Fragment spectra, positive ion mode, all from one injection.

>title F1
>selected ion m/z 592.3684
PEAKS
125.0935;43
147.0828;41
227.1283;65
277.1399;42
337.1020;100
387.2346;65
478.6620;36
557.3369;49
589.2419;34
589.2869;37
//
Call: The ion is C29H54NO11+. This scan alone may not settle the call. Eluted at 5.0 min.

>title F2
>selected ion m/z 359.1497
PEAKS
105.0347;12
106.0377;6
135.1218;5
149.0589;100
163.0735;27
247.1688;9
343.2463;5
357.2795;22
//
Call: Tentatively Triethylene glycol dibenzoate, O=C(OCCOCCOCCOC(=O)c1ccccc1)c1ccccc1 (C20H22O6, [M+H]+). Eluted at 5.3 min.
Chance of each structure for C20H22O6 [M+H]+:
  Triethylene glycol dibenzoate, O=C(OCCOCCOCCOC(=O)c1ccccc1)c1ccccc1 0.60
  something else 0.40

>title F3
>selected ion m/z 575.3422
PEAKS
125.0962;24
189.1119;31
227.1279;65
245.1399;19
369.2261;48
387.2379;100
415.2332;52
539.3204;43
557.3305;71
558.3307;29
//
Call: Losses from the precursor: H2O to 557.3305, 2 H2O to 539.3204. Tentative composition C29H51O11+. Eluted at 5.0 min.

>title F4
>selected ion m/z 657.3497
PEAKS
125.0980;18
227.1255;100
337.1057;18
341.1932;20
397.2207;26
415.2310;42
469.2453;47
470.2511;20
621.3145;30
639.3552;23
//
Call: Tentative composition C33H53O13+. This scan alone may not settle the call. Eluted at 5.2 min.

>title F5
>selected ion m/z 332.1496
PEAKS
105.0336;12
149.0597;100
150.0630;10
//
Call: [M+NH4]+ of C18H18O5; probably Diethylene glycol dibenzoate, O=C(OCCOCCOC(=O)c1ccccc1)c1ccccc1 or a near isomer. Eluted at 5.3 min.
Chance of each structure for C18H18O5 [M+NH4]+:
  Diethylene glycol dibenzoate, O=C(OCCOCCOC(=O)c1ccccc1)c1ccccc1 0.49
  something else 0.51

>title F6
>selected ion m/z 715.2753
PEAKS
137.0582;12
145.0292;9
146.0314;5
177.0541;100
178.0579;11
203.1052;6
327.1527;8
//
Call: Tentative composition C40H43O12+. This scan alone may not settle the call. Eluted at 5.1 min.
Chance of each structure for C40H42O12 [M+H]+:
  COc1cc(C=CC(=O)OCC(Cc2ccc(O)c(OC)c2)C(COC(=O)C=Cc2ccc(O)c(OC)c2)Cc2ccc(O)c(OC)c2)ccc1O 0.25
  COc1ccc(C=CC(=O)OCC(Cc2ccc(O)c(OC)c2)C(COC(=O)C=Cc2ccc(O)c(OC)c2)Cc2ccc(O)c(OC)c2)cc1O 0.14
  something else 0.61

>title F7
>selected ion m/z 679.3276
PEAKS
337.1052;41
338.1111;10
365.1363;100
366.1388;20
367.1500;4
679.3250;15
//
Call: Tentative composition C33H52NaO13+. Another ion of the same compound would help confirm this. Eluted at 5.2 min.

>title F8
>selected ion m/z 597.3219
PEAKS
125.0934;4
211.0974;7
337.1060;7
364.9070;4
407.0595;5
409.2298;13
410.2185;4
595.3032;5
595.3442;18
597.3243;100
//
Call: Tentative composition C29H50NaO11+. This scan alone may not settle the call. Eluted at 5.0 min.

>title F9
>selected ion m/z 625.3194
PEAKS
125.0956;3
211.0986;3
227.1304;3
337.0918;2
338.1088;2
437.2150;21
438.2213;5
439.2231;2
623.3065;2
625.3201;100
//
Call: Tentative composition C30H50NaO12+. This scan alone may not settle the call. Eluted at 5.1 min.
Chance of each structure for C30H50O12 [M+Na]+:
  CC(CC(=O)O)OC1OC(COC(=O)C(C)(C)C)C(OC(=O)C(C)(C)C)C(OC(=O)C(C)(C)C)C1OC(=O)C(C)(C)C 0.14
  something else 0.86

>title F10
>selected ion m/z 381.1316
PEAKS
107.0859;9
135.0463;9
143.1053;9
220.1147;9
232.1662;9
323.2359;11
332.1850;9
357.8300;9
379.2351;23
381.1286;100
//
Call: Tentative composition C20H22NaO6+. This scan alone may not settle the call. Eluted at 5.1 min.

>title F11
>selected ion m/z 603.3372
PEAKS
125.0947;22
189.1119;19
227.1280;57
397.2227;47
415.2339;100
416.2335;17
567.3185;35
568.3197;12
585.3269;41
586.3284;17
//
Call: Losses from the precursor: H2O to 585.3269. Tentative composition C30H51O12+. Eluted at 5.1 min.

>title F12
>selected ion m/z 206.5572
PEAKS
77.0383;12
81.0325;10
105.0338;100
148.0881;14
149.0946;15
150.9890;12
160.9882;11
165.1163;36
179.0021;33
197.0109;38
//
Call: No annotation. Eluted at 5.3 min.

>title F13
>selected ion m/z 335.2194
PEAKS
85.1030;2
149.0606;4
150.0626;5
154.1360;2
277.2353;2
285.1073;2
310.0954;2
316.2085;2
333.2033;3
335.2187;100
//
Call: Tentative composition C18H32NaO4+. Eluted at 5.2 min.

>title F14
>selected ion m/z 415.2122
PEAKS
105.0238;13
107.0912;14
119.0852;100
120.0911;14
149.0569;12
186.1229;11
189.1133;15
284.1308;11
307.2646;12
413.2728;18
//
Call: The ion is C24H31O6+. This scan alone may not settle the call. Eluted at 5.1 min.

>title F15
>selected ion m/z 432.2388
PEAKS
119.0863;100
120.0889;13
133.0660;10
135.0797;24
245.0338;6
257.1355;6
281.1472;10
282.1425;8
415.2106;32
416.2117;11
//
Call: Losses from the precursor: NH3 to 415.2106. Tentative composition C24H34NO6+. Eluted at 5.1 min.

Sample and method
Species: Homo sapiens
MS platform: maXis
Material: feces
Dataset: Danone fermentation study
